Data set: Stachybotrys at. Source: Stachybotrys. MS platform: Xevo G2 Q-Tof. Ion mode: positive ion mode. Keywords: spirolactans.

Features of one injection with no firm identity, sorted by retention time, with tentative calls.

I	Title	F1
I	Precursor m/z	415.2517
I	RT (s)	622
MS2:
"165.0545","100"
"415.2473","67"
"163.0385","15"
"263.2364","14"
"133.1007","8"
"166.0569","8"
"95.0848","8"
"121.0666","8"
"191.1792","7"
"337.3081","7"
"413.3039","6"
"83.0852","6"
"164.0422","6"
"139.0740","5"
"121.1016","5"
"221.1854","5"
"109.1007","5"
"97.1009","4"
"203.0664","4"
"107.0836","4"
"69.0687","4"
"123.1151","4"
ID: Likely formula C25H34O5 ([M+H]+, ion C25H35O5+). (p = 0.72).
Peak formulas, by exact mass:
415.2473 precursor
263.2364 C18H31O+ (loss of C7H4O4)
191.1792 C14H23+
165.0545 C9H9O3+
163.0385 C9H7O3+
139.0740 C8H11O2+
133.1007 C10H13+
121.1016 C9H13+
109.1007 C8H13+
97.1009 C7H13+
95.0848 C7H11+
83.0852 C6H11+
Possible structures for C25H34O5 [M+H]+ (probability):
CC(=O)Oc1cc(C)c(C=O)c(O)c1CC=C(C)CCC1(C)C(C)CCC(=O)C1C 0.08
Stachybotrysin A, CC(=O)OC1CCC2(C)C(CCC(C)C23Cc2c(O)cc(C)c(C=O)c2O3)C1(C)C 0.05
something else 0.87

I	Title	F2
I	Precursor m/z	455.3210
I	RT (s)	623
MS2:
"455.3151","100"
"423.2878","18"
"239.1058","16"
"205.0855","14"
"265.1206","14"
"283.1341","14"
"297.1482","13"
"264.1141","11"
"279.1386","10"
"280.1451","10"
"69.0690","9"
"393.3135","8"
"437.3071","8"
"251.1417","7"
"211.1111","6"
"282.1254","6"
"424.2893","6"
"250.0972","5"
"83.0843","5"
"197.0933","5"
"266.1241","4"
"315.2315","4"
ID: Ion formula probably C29H43O4+. (p = 0.78).
Peak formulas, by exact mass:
455.3151 precursor
437.3071 C29H41O3+ (loss of H2O)
423.2878 C28H39O3+ (loss of CH4O)
393.3135 C28H41O+ (loss of CH2O3)
315.2315 C21H31O2+ (loss of C8H12O2)
297.1482 C19H21O3+ (loss of C10H22O)
283.1341 C18H19O3+ (loss of C11H24O)
282.1254 C18H18O3+•
280.1451 C19H20O2+•
251.1417 C18H19O+
250.0972 C17H14O2+•
239.1058 C16H15O2+
211.1111 C15H15O+
205.0855 C12H13O3+
83.0843 C6H11+
69.0690 C5H9+

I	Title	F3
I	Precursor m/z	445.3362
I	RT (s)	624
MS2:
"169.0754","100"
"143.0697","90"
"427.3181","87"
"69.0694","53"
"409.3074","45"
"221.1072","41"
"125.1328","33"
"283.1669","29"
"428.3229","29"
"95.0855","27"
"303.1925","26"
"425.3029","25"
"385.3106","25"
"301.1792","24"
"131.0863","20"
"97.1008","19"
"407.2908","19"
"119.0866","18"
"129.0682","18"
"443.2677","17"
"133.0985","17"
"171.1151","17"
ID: Ion formula probably C28H45O4+.

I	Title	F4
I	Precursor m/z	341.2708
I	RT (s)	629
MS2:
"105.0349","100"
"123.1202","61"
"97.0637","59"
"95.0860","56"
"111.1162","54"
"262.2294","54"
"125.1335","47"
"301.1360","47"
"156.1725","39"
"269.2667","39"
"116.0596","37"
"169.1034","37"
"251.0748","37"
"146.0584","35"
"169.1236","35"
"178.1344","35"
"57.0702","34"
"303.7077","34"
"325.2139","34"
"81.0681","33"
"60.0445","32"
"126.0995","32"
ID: Ion formula probably C18H38NaO4+. Another ion of the same compound would help confirm this.

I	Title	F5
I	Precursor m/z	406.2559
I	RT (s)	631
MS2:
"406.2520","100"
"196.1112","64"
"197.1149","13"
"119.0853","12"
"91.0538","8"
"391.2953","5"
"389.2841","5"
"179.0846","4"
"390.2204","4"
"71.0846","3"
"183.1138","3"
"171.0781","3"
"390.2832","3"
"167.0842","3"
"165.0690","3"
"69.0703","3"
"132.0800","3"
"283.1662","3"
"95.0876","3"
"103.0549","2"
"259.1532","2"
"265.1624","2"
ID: Likely diAMS, CC(C)(c1ccccc1)c1ccc(Nc2ccc(C(C)(C)c3ccccc3)cc2)cc1 (C30H31N, [M+H]+). (p = 0.82).
Peak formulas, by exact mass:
406.2520 precursor
390.2204 C29H28N+ (loss of CH4)
196.1112 C14H14N+
179.0846 C14H11+
167.0842 C13H11+
165.0690 C13H9+
132.0800 C9H10N+
119.0853 C9H11+ from *C(C)(C)c1ccccc1
91.0538 C7H7+
71.0846 C5H11+
69.0703 C5H9+
Possible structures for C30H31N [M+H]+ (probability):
diAMS, CC(C)(c1ccccc1)c1ccc(Nc2ccc(C(C)(C)c3ccccc3)cc2)cc1 0.82
something else 0.18

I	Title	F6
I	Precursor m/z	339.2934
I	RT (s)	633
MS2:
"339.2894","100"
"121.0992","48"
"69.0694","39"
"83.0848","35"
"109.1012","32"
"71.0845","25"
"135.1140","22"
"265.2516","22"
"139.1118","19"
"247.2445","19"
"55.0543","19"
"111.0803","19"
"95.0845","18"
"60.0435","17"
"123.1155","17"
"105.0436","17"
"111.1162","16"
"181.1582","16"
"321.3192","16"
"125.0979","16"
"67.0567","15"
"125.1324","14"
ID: Ion formula C21H39O3+; adduct and structure open.

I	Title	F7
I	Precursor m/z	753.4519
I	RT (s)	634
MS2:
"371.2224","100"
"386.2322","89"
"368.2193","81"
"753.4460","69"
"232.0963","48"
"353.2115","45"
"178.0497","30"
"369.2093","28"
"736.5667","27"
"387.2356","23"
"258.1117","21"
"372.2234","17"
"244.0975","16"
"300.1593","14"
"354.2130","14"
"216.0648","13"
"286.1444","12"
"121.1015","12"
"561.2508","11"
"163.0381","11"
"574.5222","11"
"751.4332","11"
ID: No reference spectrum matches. Formula candidates: C46H61N2O7+ 0.21; C44H62N2NaO7+ 0.16. Fragments with one fitting formula: 121.1015 C9H13+.

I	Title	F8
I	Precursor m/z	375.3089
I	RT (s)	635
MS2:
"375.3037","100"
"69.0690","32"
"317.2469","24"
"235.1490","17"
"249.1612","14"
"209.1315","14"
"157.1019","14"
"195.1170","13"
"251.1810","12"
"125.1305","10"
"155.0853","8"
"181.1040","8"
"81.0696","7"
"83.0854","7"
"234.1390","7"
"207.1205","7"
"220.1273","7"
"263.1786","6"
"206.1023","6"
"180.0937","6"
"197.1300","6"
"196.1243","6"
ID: Ion formula C28H39+; adduct and structure open. Another ion of the same compound would help confirm this.

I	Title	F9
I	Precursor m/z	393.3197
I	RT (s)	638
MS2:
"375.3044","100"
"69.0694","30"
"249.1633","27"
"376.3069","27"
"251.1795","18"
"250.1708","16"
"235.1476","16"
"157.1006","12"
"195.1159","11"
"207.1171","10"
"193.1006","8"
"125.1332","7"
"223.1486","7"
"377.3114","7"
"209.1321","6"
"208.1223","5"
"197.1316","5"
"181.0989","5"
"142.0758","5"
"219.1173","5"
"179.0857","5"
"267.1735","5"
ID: Likely formula C28H40O ([M+H]+, ion C28H41O+). (p = 0.76).
Peak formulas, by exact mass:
375.3044 C28H39+ (loss of H2O)
267.1735 C19H23O+ (loss of C9H18)
251.1795 C19H23+ (loss of C9H18O)
250.1708 C19H22+•
249.1633 C19H21+ (loss of C9H20O)
235.1476 C18H19+ (loss of C10H22O)
223.1486 C17H19+ (loss of C11H22O)
209.1321 C16H17+ (loss of C12H24O)
207.1171 C16H15+ (loss of C12H26O)
197.1316 C15H17+ (loss of C13H24O)
195.1159 C15H15+ (loss of C13H26O)
193.1006 C15H13+
179.0857 C14H11+
157.1006 C12H13+
125.1332 C9H17+
69.0694 C5H9+

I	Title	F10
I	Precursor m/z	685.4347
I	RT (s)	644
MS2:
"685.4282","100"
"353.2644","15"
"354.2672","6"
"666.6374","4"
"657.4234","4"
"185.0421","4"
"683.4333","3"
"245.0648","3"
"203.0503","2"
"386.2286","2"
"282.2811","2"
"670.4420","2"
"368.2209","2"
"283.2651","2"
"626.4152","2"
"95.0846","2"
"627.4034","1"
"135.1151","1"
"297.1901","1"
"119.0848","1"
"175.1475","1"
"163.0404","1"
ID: Ion formula probably C38H62NaO9+. (p = 0.57).
Peak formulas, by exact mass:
685.4282 precursor
368.2209 C20H32O6+•
353.2644 C19H38NaO4+
297.1901 C13H29O7+
245.0648 C10H13O7+
185.0421 C6H10NaO5+
175.1475 C13H19+
119.0848 C9H11+
95.0846 C7H11+
Possible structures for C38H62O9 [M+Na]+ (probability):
charantoside II, COC(C=C(C)C)CC(C)C1CCC2(C)C3C=CC45OC(OC)C3(CCC12C)C4CCC(OC1OC(CO)C(O)C(O)C1O)C5(C)C 0.11
something else 0.89

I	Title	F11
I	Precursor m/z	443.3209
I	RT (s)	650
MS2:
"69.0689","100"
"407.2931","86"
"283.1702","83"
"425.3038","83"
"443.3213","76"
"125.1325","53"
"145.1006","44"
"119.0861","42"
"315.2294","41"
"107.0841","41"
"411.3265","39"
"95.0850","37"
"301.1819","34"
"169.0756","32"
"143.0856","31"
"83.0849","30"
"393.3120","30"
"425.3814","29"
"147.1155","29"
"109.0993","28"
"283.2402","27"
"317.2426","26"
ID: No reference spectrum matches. Formula candidates: C28H43O4+ 0.68. Assuming C28H43O4+: assigned ions: 425.3038 C28H41O3+, 407.2931 C28H39O2+, 315.2294 C21H31O2+, 283.2402 C21H31+, 283.1702 C19H23O2+, 147.1155 C11H15+, 145.1006 C11H13+, 143.0856 C11H11+, 125.1325 C9H17+, 119.0861 C9H11+, 95.0850 C7H11+, 83.0849 C6H11+, 69.0689 C5H9+. Mass differences fit H2O to 425.3038, 2 H2O to 407.2931.

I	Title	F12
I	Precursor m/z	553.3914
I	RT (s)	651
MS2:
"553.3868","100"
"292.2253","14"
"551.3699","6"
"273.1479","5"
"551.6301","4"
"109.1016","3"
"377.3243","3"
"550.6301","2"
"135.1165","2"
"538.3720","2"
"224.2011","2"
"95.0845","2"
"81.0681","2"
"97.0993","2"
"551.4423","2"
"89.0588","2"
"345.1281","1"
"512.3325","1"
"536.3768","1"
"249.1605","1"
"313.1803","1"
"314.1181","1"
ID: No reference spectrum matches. Formula: undetermined. Fragments with one fitting formula: 135.1165 C10H15+, 109.1016 C8H13+, 89.0588 C4H9O2+.

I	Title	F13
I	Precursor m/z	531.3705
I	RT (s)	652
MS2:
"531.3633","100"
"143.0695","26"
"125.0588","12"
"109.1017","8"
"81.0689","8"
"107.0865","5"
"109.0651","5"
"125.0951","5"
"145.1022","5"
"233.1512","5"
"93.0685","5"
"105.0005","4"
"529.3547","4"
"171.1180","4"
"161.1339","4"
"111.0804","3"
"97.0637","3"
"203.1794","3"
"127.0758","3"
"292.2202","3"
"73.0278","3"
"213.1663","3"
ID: Ion formula probably C30H52NaO6+. Another ion of the same compound would help confirm this. (p = 0.64).
Peak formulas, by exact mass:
531.3633 precursor
233.1512 C13H22NaO2+
203.1794 C15H23+
143.0695 C7H11O3+
127.0758 C7H11O2+
125.0951 C8H13O+
125.0588 C7H9O2+
111.0804 C7H11O+
109.1017 C8H13+
109.0651 C7H9O+
97.0637 C6H9O+
81.0689 C6H9+
73.0278 C3H5O2+

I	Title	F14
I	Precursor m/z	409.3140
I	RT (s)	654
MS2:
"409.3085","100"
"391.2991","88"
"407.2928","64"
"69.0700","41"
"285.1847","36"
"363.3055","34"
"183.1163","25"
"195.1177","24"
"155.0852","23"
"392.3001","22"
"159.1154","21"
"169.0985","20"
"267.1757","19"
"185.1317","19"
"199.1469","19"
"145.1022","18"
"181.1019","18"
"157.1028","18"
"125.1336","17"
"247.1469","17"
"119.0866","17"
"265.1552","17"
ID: Ion formula probably C28H41O2+. (p = 0.83).
Peak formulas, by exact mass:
409.3085 precursor
391.2991 C28H39O+ (loss of H2O)
363.3055 C27H39+ (loss of CH2O2)
285.1847 C19H25O2+ (loss of C9H16)
199.1469 C15H19+
195.1177 C15H15+
185.1317 C14H17+
183.1163 C14H15+
181.1019 C14H13+
159.1154 C12H15+
155.0852 C12H11+
69.0700 C5H9+

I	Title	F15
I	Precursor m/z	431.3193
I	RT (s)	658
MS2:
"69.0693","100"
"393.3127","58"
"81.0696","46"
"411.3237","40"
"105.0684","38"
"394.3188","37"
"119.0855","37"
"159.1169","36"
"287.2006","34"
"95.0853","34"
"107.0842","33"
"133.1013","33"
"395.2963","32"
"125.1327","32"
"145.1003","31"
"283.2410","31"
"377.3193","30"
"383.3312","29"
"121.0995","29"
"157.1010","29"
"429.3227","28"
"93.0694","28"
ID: [M+H]+ of C27H42O4; probably Hecogenin, CC1CCC2(OC1)OC1CC3C4CCC5CC(O)CCC5(C)C4CC(=O)C3(C)C1C2C or a near isomer. (p = 0.81).
Peak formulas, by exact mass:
395.2963 C27H39O2+ (loss of 2 H2O)
287.2006 C19H27O2+ (loss of C8H16O2)
283.2410 C21H31+ (loss of C6H12O4)
159.1169 C12H15+
157.1010 C12H13+
145.1003 C11H13+
133.1013 C10H13+
125.1327 C9H17+
119.0855 C9H11+
95.0853 C7H11+
93.0694 C7H9+
81.0696 C6H9+
69.0693 C5H9+
Possible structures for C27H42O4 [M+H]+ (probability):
Hecogenin, CC1CCC2(OC1)OC1CC3C4CCC5CC(O)CCC5(C)C4CC(=O)C3(C)C1C2C 0.32
CC1=C(CCC(C)CO)OC2CC3C4CCC5CC(O)CCC5(C)C4CC(=O)C3(C)C12 0.10
CC1CCC2(OC1)OC1C(O)C3C4CCC5CCCCC5(C)C4CC(=O)C3(C)C1C2C 0.06
CC1CCC2(OC1)OC1CC3C4CCC5CC(O)CCC5(C)C4C(=O)CC3(C)C1C2C 0.04
something else 0.48

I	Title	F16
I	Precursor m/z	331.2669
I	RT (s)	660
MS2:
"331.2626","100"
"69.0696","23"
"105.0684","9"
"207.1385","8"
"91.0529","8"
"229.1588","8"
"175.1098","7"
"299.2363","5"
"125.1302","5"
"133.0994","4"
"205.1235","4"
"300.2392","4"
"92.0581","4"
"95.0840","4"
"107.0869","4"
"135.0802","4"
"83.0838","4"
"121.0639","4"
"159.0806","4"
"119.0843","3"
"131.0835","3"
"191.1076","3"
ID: Ion formula probably C22H35O2+. This scan alone may not settle the call. (p = 0.85).
Peak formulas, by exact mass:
331.2626 precursor
299.2363 C21H31O+ (loss of CH4O)
229.1588 C16H21O+ (loss of C6H14O)
207.1385 C13H19O2+ (loss of C9H16)
191.1076 C12H15O2+ (loss of C10H20)
159.0806 C11H11O+ (loss of C11H24O)
135.0802 C9H11O+ (loss of C13H24O)
121.0639 C8H9O+
119.0843 C9H11+
91.0529 C7H7+
69.0696 C5H9+

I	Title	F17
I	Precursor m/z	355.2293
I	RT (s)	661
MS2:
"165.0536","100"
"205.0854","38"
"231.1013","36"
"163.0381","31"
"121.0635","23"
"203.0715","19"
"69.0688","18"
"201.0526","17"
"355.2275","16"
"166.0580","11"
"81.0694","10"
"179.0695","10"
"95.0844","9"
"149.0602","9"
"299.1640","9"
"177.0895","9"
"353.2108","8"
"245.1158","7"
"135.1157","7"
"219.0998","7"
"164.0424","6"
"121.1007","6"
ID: [M+H]+ of C23H30O3; probably CC(C)=CCCC(C)=CCCC1(C)C=Cc2c(O)cc(C)c(C=O)c2O1 or a near isomer. (p = 0.73).
Peak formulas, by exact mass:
355.2275 precursor
299.1640 C19H23O3+ (loss of C4H8)
245.1158 C15H17O3+ (loss of C8H14)
231.1013 C14H15O3+ (loss of C9H16)
219.0998 C13H15O3+ (loss of C10H16)
205.0854 C12H13O3+ (loss of C11H18)
179.0695 C10H11O3+ (loss of C13H20)
177.0895 C11H13O2+ (loss of C12H18O)
165.0536 C9H9O3+ (loss of C14H22)
163.0381 C9H7O3+ (loss of C14H24)
149.0602 C9H9O2+
135.1157 C10H15+
121.1007 C9H13+
121.0635 C8H9O+
95.0844 C7H11+
81.0694 C6H9+
69.0688 C5H9+

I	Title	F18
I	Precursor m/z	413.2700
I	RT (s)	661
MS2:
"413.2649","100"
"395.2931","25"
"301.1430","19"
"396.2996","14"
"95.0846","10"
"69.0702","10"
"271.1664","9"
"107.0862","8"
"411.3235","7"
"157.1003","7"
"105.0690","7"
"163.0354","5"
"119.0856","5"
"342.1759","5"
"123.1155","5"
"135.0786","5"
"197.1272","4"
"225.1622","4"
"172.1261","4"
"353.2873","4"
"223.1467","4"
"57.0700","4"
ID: Ion formula C24H38NaO4+; adduct and structure open. This scan alone may not settle the call.

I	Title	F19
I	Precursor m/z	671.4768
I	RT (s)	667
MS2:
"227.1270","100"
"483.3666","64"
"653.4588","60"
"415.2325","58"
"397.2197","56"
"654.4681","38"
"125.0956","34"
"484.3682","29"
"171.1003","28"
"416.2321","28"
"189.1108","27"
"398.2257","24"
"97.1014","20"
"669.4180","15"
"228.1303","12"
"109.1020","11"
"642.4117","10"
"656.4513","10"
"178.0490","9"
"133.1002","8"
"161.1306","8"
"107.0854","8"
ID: Ion formula probably C37H67O10+.
Peak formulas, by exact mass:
654.4681 C37H66O9+•
653.4588 C37H65O9+ (loss of H2O)
483.3666 C28H51O6+ (loss of C9H16O4)
415.2325 C21H35O8+
397.2197 C21H33O7+
227.1270 C12H19O4+
189.1108 C9H17O4+
171.1003 C9H15O3+
133.1002 C10H13+
125.0956 C8H13O+
109.1020 C8H13+
107.0854 C8H11+
97.1014 C7H13+

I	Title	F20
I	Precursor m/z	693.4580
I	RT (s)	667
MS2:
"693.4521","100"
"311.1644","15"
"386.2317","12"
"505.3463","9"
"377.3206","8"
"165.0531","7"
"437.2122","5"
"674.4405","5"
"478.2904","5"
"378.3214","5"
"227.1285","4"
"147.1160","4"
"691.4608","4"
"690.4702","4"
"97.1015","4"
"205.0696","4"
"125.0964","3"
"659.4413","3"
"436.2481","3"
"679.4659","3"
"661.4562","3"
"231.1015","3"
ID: Ion formula probably C37H66NaO10+.
Peak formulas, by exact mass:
693.4521 precursor
505.3463 C28H50NaO6+ (loss of C9H16O4)
478.2904 C25H43NaO7+•
437.2122 C21H34NaO8+
386.2317 C20H34O7+•
377.3206 C28H41+
311.1644 C20H23O3+
231.1015 C14H15O3+
227.1285 C12H19O4+
205.0696 C8H13O6+
147.1160 C11H15+
125.0964 C8H13O+
97.1015 C7H13+

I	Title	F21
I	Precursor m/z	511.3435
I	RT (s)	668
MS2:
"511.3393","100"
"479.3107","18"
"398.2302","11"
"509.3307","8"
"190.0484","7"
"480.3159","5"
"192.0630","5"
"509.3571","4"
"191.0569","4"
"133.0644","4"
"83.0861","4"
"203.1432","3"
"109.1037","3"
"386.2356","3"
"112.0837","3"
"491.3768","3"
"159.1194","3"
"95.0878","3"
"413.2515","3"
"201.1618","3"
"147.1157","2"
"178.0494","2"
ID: Ion formula probably C30H48NaO5+.

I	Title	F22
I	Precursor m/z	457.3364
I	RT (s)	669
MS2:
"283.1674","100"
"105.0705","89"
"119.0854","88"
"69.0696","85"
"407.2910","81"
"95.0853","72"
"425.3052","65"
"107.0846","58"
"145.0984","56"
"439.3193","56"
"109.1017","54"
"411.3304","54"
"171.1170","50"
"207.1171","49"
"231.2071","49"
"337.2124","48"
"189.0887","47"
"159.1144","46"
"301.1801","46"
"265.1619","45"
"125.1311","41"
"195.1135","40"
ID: Likely formula C29H44O4 ([M+H]+, ion C29H45O4+). (p = 0.84).
Peak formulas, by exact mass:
439.3193 C29H43O3+ (loss of H2O)
425.3052 C28H41O3+ (loss of CH4O)
407.2910 C28H39O2+ (loss of CH6O2)
301.1801 C19H25O3+ (loss of C10H20O)
283.1674 C19H23O2+ (loss of C10H22O2)
207.1171 C16H15+
171.1170 C13H15+
125.1311 C9H17+
119.0854 C9H11+
109.1017 C8H13+
107.0846 C8H11+
105.0705 C8H9+
95.0853 C7H11+
69.0696 C5H9+
Possible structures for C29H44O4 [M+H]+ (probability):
COC1C2=CC(=O)CCC2(C)C2CCC3(C)C(C(C)C=CC(C)C(C)C)CCC34OC24C1O (in silico) 0.19
CC(C)C(C)C=CC(C)C1CCCC23OC24C=CC25CC(O)CCC2(C)C4(CCC13C)OO5 0.06
something else 0.75
